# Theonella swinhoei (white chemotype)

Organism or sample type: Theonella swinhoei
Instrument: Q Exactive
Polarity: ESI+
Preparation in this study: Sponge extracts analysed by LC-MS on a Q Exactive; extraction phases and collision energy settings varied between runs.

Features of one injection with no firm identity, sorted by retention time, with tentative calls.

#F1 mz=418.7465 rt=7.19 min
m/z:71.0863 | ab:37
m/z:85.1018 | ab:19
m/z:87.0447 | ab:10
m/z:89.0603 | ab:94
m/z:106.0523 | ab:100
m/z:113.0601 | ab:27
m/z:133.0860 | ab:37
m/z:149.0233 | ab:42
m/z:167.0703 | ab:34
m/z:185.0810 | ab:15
Small ions: 113.0601 C6H9O2+, 89.0603 C4H9O2+, 87.0447 C4H7O2+, 85.1018 C6H13+, 71.0863 C5H11+. Often a marker: 89.0603 (polyethylene glycol unit); isomers are possible.

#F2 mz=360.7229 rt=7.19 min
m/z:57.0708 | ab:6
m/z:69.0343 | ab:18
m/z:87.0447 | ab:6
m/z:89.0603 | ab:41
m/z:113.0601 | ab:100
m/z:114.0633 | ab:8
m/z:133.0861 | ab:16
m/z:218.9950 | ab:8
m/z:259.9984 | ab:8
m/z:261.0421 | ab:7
Small ions: 113.0601 C6H9O2+, 89.0603 C4H9O2+, 87.0447 C4H7O2+, 69.0343 C4H5O+. Often a marker: 89.0603 (polyethylene glycol unit); isomers are possible.

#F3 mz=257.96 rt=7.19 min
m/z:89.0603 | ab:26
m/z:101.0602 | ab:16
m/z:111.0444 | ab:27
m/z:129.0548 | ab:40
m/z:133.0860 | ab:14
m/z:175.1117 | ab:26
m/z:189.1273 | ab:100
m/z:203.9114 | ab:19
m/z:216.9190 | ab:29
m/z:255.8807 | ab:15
No confident match or formula.

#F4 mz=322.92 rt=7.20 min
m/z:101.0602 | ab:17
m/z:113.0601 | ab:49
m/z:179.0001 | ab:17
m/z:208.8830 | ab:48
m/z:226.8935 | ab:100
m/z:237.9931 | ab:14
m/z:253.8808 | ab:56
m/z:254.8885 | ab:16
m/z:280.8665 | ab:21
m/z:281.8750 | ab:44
Likely inorganic or metal-containing ion. Estimated probability 0.80.

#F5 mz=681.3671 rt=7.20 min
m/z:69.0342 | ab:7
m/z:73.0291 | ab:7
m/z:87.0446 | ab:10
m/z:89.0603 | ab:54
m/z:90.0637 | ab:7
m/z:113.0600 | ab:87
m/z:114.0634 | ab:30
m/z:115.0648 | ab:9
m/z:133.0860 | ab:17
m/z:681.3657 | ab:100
Small ions: 113.0600 C6H9O2+, 89.0603 C4H9O2+, 87.0446 C4H7O2+, 73.0291 C3H5O2+, 69.0342 C4H5O+. Often a marker: 89.0603 (polyethylene glycol unit); isomers are possible.

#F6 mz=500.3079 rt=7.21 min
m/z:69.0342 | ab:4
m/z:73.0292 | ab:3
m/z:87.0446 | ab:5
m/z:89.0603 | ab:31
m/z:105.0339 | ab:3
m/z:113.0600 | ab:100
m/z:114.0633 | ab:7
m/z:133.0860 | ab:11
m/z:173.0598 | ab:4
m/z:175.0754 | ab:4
Small ions: 113.0600 C6H9O2+, 89.0603 C4H9O2+. Often a marker: 89.0603 (polyethylene glycol unit); isomers are possible.

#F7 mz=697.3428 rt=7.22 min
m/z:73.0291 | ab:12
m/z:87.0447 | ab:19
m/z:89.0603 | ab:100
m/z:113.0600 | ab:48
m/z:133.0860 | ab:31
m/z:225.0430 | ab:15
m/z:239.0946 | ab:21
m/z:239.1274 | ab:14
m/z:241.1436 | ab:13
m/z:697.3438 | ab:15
Small ions: 113.0600 C6H9O2+, 89.0603 C4H9O2+, 87.0447 C4H7O2+, 73.0291 C3H5O2+. Often a marker: 89.0603 (polyethylene glycol unit); isomers are possible.

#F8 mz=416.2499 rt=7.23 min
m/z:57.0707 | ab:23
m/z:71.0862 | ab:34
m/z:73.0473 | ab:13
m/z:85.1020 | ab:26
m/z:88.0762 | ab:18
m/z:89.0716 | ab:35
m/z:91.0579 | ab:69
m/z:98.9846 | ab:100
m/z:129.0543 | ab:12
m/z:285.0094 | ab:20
Small ions: 89.0716 C3H9N2O+, 88.0762 C4H10NO+, 85.1020 C6H13+, 71.0862 C5H11+, 57.0707 C4H9+.

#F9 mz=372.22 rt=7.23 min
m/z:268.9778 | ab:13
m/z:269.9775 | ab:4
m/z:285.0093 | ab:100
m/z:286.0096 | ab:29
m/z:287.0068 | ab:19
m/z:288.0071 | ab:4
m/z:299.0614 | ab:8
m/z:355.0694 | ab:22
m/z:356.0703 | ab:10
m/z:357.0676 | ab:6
Likely siloxane background ion. Estimated probability 0.95.

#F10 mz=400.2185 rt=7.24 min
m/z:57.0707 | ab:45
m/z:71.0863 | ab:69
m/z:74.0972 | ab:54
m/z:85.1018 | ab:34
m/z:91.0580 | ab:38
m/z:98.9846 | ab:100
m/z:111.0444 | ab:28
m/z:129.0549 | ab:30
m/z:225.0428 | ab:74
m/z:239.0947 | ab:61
Small ions: 129.0549 C6H9O3+, 111.0444 C6H7O2+, 85.1018 C6H13+, 74.0972 C4H12N+, 71.0863 C5H11+, 57.0707 C4H9+.

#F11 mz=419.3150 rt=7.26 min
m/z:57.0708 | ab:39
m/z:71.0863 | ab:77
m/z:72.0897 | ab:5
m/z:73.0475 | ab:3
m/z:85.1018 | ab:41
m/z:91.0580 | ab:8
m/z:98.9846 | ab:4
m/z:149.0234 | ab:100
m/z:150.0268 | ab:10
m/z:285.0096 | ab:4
Small ions: 85.1018 C6H13+, 71.0863 C5H11+. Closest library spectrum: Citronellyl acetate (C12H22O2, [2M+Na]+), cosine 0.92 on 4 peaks; too weak to name it.

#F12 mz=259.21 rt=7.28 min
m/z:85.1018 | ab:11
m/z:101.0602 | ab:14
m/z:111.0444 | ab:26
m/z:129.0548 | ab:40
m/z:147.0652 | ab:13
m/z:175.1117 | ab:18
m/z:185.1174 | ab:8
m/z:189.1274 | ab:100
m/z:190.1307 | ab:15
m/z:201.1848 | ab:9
Small ions: 85.1018 C6H13+.

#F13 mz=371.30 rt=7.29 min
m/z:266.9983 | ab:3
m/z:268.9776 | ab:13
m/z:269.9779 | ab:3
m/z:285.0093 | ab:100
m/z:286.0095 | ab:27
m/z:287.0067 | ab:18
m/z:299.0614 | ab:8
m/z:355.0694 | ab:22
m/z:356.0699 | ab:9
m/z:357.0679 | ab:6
Likely siloxane background ion. Estimated probability 0.95.

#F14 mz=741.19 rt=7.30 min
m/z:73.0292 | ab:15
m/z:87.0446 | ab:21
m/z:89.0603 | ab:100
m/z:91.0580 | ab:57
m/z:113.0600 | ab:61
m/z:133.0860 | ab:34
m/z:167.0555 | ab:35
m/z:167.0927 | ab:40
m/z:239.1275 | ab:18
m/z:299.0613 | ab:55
Small ions: 113.0600 C6H9O2+, 89.0603 C4H9O2+, 87.0446 C4H7O2+, 73.0292 C3H5O2+. Often a marker: 89.0603 (polyethylene glycol unit); isomers are possible.

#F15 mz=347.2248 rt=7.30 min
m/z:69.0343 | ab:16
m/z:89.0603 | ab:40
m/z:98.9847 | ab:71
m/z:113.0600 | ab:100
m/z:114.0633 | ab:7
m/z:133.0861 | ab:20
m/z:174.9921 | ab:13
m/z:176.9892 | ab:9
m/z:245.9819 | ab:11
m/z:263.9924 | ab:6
Small ions: 113.0600 C6H9O2+, 89.0603 C4H9O2+, 69.0343 C4H5O+. Often a marker: 89.0603 (polyethylene glycol unit); isomers are possible.

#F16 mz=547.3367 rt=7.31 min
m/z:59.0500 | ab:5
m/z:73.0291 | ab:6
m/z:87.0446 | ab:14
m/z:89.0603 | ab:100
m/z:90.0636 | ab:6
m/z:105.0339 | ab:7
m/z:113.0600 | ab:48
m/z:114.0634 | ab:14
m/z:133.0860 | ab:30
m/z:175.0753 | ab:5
Small ions: 113.0600 C6H9O2+, 89.0603 C4H9O2+, 87.0446 C4H7O2+, 73.0291 C3H5O2+. Often a marker: 89.0603 (polyethylene glycol unit); isomers are possible.

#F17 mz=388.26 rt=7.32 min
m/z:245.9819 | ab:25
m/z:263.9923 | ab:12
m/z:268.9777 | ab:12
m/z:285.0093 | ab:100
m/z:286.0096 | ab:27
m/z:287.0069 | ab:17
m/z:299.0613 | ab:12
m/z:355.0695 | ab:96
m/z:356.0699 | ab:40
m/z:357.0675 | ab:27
Likely siloxane background ion. Estimated probability 0.95.

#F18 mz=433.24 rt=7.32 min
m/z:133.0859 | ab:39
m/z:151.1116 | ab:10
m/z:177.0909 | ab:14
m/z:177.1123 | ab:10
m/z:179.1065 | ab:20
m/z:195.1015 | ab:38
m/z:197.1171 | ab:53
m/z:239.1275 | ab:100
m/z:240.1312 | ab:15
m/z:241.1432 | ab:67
No confident match or formula.

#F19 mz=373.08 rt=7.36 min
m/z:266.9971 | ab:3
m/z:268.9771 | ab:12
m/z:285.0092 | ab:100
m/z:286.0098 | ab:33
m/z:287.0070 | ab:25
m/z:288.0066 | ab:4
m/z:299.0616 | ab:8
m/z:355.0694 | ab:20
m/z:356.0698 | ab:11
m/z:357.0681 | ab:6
Likely siloxane background ion. Estimated probability 0.95.

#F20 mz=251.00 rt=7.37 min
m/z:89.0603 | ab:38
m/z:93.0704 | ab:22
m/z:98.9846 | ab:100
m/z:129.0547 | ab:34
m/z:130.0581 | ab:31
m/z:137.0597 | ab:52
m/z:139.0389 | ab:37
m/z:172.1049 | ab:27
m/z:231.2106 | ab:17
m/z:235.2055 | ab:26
Unassigned.

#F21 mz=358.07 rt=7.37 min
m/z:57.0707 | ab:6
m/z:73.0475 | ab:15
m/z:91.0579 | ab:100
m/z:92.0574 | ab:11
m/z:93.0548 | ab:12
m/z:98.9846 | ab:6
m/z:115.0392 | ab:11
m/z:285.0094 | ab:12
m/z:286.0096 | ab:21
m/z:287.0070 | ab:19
Small ions: 115.0392 C5H7O3+, 93.0548 C3H9O3+, 57.0707 C4H9+.

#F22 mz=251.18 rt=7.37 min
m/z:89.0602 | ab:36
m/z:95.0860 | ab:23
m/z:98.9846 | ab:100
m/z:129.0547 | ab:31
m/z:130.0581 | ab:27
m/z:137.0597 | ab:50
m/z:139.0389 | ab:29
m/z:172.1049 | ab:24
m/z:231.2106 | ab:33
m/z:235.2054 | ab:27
Small ions: 95.0860 C7H11+, 89.0602 C4H9O2+. Often a marker: 89.0602 (polyethylene glycol unit); isomers are possible.

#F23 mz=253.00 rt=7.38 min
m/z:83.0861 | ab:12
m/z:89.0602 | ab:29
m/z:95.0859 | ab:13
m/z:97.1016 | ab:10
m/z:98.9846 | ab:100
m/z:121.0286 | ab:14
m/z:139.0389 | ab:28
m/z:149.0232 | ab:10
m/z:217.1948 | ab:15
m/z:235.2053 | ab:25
No confident match or formula.

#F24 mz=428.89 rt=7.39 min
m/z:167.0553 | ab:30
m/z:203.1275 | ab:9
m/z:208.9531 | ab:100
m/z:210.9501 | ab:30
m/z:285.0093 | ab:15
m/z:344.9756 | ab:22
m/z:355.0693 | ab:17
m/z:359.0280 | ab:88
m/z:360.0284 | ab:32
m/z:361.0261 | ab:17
Likely metal adduct ion. Estimated probability 0.80.

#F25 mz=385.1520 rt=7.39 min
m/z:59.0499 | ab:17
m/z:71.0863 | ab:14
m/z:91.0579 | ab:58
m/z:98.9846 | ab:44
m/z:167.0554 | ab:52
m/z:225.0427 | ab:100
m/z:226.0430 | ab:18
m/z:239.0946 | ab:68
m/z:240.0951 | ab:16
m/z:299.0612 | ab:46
Small ions: 71.0863 C5H11+, 59.0499 C3H7O+.

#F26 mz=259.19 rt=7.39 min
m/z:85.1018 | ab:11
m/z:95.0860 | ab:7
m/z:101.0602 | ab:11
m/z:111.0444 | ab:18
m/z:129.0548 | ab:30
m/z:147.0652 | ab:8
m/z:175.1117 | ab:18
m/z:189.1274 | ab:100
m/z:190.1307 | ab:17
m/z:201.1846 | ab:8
Small ions: 129.0548 C6H9O3+, 101.0602 C5H9O2+, 95.0860 C7H11+, 85.1018 C6H13+.

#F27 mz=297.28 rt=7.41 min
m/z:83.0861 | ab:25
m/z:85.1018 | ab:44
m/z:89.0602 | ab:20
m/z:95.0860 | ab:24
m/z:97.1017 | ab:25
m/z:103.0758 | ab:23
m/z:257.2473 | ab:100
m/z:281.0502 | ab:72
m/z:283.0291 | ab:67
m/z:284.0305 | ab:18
Small ions: 103.0758 C5H11O2+, 97.1017 C7H13+, 95.0860 C7H11+, 89.0602 C4H9O2+, 85.1018 C6H13+, 83.0861 C6H11+. Often a marker: 89.0602 (polyethylene glycol unit); isomers are possible.

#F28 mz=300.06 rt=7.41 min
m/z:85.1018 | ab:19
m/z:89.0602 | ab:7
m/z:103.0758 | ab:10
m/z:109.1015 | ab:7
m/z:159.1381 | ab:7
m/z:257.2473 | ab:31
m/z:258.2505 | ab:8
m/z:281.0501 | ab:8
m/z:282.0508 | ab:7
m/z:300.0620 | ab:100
Small ions: 89.0602 C4H9O2+, 85.1018 C6H13+. Often a marker: 89.0602 (polyethylene glycol unit); isomers are possible.

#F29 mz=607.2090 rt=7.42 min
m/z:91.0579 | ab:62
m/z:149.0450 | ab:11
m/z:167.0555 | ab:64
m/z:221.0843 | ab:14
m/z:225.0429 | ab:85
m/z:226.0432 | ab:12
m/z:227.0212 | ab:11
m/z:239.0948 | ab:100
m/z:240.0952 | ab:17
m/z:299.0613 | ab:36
Likely siloxane background ion. Estimated probability 0.95.

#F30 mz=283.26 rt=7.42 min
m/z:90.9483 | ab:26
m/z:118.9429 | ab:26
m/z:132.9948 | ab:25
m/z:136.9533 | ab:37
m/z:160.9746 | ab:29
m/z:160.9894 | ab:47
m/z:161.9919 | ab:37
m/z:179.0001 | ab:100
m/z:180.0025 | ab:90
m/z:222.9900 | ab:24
No confident match or formula.
